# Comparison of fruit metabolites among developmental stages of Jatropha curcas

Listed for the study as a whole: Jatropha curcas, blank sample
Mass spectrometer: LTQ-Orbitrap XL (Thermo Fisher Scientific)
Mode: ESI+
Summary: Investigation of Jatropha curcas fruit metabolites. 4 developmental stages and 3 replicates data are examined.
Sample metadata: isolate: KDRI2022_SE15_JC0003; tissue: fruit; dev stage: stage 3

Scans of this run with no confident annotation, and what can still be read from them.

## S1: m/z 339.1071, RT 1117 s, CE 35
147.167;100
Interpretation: Reads as siloxane background ion. A better scan would help confirm this.

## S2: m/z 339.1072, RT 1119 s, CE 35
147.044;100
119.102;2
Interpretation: Reads as siloxane background ion. A better scan would help confirm this.

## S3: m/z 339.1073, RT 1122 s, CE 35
147.045;100 [C9H7O2+]
119.108;3
321.157;2
Interpretation: Ion formula probably C16H19O8+.
Chance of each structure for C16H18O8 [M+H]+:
O=C(C=Cc1ccc(O)cc1)OC1CC(O)(C(=O)O)CC(O)C1O: 26%
4-P-Coumaroylquinic acid, O=C(C=Cc1ccc(O)cc1)OC1C(O)CC(O)(C(=O)O)CC1O: 3%
none of these: 71%
